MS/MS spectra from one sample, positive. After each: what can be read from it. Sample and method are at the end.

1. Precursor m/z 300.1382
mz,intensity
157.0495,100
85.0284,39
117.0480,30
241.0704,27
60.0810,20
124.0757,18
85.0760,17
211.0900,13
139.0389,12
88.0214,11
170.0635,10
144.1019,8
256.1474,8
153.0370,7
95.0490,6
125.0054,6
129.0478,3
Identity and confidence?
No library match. Formula: undetermined. Fragments with one fitting formula: 144.1019 C7H14NO2+, 139.0389 C7H7O3+, 124.0757 C7H10NO+, 95.0490 C6H7O+, 85.0760 C4H9N2+, 85.0284 C4H5O2+, 60.0810 C3H10N+. Possible markers: 85.0284 (the acylcarnitine marker). RT 6.9 min.

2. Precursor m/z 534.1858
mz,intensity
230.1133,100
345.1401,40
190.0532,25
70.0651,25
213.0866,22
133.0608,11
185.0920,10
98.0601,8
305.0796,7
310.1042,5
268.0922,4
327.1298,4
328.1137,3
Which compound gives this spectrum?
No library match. Formula: undetermined. Fragments with one fitting formula: 98.0601 C5H8NO+, 70.0651 C4H8N+. Possible markers: 70.0651 (proline immonium). RT 6.9 min.

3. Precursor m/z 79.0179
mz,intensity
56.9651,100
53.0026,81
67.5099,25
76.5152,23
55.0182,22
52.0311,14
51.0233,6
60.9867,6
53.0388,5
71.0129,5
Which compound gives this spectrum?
Composition C5H3O+; not identified further. May be an in-source fragment. RT 7.0 min.

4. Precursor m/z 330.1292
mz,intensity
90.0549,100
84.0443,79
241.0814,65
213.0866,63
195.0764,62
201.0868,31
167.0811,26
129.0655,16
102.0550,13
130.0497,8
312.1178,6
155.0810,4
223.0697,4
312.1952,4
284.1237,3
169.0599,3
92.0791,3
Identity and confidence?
Tentatively Glu-Glu-Ala, CC(NC(=O)C(CCC(=O)O)NC(=O)C(N)CCC(=O)O)C(=O)O or a related isomer (C13H21N3O8, [M+H-H2O]+). RT 7.0 min.
Peak assignments: 84.0443 C4H6NO+; 90.0549 C3H8NO2+; 102.0550 C4H8NO2+; 129.0655 C5H9N2O2+; 130.0497 C5H8NO3+; 155.0810 C7H11N2O2+; 167.0811 C8H11N2O2+; 195.0764 C9H11N2O3+; 201.0868 C8H13N2O4+; 213.0866 C9H13N2O4+; 241.0814 C10H13N2O5+; 312.1178 C13H18N3O6+
Chance of each structure: Glu-Glu-Ala, CC(NC(=O)C(CCC(=O)O)NC(=O)C(N)CCC(=O)O)C(=O)O as [M+H-H2O]+ (0.33); CC(NC(=O)C(CCC(=O)O)NC(=O)C1CCC(=O)N1)C(=O)O as [M+H]+ (in silico) (0.03); none of these (0.64)

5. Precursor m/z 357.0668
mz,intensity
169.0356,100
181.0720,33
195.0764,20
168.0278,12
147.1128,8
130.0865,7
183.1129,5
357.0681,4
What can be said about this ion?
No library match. Formula: undetermined. Fragments with one fitting formula: 147.1128 C6H15N2O2+, 130.0865 C6H12NO2+. RT 7.0 min.

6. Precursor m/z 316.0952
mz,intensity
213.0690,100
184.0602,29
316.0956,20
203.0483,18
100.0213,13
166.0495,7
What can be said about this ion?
Ion C12H18N3O5S+, likely [M+H]+ of C12H17N3O5S; structure open. RT 7.0 min.
Peak assignments: 100.0213 C4H6NS+; 166.0495 C8H8NO3+; 184.0602 C8H10NO4+; 203.0483 C7H11N2O3S+; 213.0690 C9H13N2O2S+; 316.0956 precursor

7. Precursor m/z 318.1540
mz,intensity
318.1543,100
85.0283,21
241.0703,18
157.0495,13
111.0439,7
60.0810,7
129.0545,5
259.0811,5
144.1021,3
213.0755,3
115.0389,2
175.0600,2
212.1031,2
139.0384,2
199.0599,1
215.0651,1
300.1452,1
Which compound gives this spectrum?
Tentatively the lipid CAR 7:2;O3 (C14H23NO7, [M+H]+). RT 7.0 min.
Peak assignments: 60.0810 C3H10N+; 85.0283 C4H5O2+; 111.0439 C6H7O2+; 115.0389 C5H7O3+; 129.0545 C6H9O3+; 139.0384 C7H7O3+; 144.1021 C7H14NO2+; 157.0495 C7H9O4+; 175.0600 C7H11O5+; 199.0599 C9H11O5+; 213.0755 C10H13O5+; 241.0703 C11H13O6+; 259.0811 C11H15O7+; 318.1543 precursor

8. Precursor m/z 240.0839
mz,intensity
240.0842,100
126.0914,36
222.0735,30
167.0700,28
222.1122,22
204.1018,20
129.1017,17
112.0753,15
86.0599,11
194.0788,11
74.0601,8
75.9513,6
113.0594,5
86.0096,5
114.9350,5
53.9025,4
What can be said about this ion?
Ion C9H15NNaO5+, likely [M+Na]+ of C9H15NO5; structure open. Class: Carboxylic acids and derivatives. RT 7.0 min.
Peak assignments: 74.0601 C3H8NO+; 86.0599 C4H8NO+; 112.0753 C6H10NO+; 113.0594 C6H9O2+; 126.0914 C7H12NO+; 167.0700 C9H11O3+; 194.0788 C8H13NNaO3+; 222.0735 C9H13NNaO4+; 240.0842 precursor

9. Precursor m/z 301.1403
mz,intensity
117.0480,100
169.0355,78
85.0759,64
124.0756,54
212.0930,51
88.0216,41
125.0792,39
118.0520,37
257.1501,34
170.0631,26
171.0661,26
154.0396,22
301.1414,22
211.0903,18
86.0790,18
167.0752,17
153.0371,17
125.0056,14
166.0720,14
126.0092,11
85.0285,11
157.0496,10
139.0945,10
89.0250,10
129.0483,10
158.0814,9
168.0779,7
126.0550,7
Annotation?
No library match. Formula: undetermined. Losses from the precursor: CO2 to 257.1501. Fragments with one fitting formula: 166.0720 C6H8N5O+, 158.0814 C7H12NO3+, 157.0496 C7H9O4+, 126.0550 C6H8NO2+, 124.0756 C7H10NO+, 85.0759 C4H9N2+, 85.0285 C4H5O2+. RT 7.0 min.

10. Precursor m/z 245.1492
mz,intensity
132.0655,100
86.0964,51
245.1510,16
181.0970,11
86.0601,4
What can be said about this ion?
Tentatively CC(C)CC(N)C(=O)N1CC(O)CC1C(=O)O or a related isomer (C11H20N2O4, [M+H]+). Class: Carboxylic acids and derivatives. RT 7.1 min.
Peak assignments: 86.0964 C5H12N+; 132.0655 C5H10NO3+; 181.0970 C9H13N2O2+; 245.1510 precursor
Chance of each structure for C11H20N2O4 [M+H]+: CC(C)CC(N)C(=O)N1CC(O)CC1C(=O)O (0.70); isoleucyl-hydroxyproline, CCC(C)C(N)C(=O)N1CC(O)CC1C(=O)O (0.13); none of these (0.17)

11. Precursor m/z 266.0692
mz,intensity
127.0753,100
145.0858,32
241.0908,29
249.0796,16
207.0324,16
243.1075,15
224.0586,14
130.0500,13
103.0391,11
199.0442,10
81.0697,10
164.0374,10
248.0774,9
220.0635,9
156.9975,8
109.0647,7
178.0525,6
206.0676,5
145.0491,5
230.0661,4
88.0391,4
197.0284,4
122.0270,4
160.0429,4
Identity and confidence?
Tentative composition C9H16NO6S+. Class: Carboxylic acids and derivatives. RT 7.1 min.
Peak assignments: 81.0697 C6H9+; 88.0391 C3H6NO2+; 103.0391 C4H7O3+; 109.0647 C7H9O+; 127.0753 C7H11O2+; 130.0500 C5H8NO3+; 145.0491 C6H9O4+; 145.0858 C7H13O3+; 164.0374 C5H10NO3S+; 178.0525 C6H12NO3S+; 207.0324 C7H11O5S+; 220.0635 C8H14NO4S+; 224.0586 C7H14NO5S+; 230.0661 C9H12NO6+

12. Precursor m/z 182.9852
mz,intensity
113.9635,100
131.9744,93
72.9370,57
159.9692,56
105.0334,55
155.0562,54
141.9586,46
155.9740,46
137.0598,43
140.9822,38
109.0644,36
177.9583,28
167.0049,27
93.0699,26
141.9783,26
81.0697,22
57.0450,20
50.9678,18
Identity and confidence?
Reads as inorganic or metal-containing ion. This scan alone may not settle the call. RT 7.1 min.

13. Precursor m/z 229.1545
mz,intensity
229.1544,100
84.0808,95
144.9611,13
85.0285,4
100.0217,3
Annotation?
Tentative composition C11H21N2O3+. Class: Carboxylic acids and derivatives. RT 7.1 min.
Peak assignments: 84.0808 C5H10N+; 85.0285 C4H5O2+; 229.1544 precursor

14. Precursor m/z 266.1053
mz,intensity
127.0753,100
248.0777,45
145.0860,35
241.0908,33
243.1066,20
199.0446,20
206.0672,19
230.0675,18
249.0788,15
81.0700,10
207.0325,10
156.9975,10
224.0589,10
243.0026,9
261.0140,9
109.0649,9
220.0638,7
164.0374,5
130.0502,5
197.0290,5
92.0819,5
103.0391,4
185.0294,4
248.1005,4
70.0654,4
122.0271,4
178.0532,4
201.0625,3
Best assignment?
Tentative composition C10H20NO5S+. RT 7.1 min.

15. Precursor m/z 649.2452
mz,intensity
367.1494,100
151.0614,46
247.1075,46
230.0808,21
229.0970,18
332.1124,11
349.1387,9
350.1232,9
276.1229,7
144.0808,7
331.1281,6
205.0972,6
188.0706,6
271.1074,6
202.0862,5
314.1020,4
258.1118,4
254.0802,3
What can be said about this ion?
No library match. Formula: undetermined. Fragments with one fitting formula: 151.0614 C6H7N4O+, 144.0808 C10H10N+. RT 7.2 min.

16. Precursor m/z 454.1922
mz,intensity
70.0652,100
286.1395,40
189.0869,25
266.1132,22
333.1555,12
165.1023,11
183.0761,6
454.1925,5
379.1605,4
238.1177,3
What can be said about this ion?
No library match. Formula candidates: C19H28N5O8+ (100% of fragment height). Fragments with one fitting formula: 165.1023 C9H13N2O+, 70.0652 C4H8N+. Possible markers: 70.0652 (proline immonium). RT 7.2 min.

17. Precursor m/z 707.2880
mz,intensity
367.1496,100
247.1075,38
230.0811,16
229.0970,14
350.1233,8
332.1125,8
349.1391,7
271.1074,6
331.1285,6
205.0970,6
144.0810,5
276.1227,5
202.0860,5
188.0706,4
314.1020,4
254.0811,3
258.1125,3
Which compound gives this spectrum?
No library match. Formula candidates: C30H47N2O17+ (100% of fragment height). Fragments with one fitting formula: 144.0810 C10H10N+. RT 7.2 min.

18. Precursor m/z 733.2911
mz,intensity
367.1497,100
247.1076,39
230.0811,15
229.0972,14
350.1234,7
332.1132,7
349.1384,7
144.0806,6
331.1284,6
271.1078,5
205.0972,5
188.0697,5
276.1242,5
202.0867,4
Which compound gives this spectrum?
Ion C34H45N4O14+, likely [2M+H]+ of C17H22N2O7; structure open. This ion alone may not settle the call. RT 7.2 min.
Peak assignments: 144.0806 C10H10N+; 188.0697 C11H10NO2+; 202.0867 C12H12NO2+; 205.0972 C11H13N2O2+; 229.0972 C13H13N2O2+; 230.0811 C13H12NO3+; 247.1076 C13H15N2O3+; 271.1078 C15H15N2O3+; 331.1284 C17H19N2O5+; 332.1132 C17H18NO6+; 349.1384 C17H21N2O6+; 350.1234 C17H20NO7+; 367.1497 C17H23N2O7+

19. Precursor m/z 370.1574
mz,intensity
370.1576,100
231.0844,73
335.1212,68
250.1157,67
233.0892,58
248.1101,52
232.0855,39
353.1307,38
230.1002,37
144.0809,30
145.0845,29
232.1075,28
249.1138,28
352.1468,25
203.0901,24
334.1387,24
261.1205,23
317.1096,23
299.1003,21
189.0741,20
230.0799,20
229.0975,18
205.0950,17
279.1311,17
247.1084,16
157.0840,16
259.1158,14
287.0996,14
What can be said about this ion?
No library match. Formula candidates: C14H25N3NaO7+ (82% of fragment height). Losses from the precursor: NH3 to 353.1307, H2O to 352.1468, H2O + NH3 to 335.1212. Fragments with one fitting formula: 144.0809 C10H10N+. RT 7.2 min.

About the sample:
Organism or sample type: Homo sapiens
Material: meconium
Method: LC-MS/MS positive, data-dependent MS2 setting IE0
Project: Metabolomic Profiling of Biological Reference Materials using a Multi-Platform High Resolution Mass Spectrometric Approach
Tags: Metabolomics, Biofluid
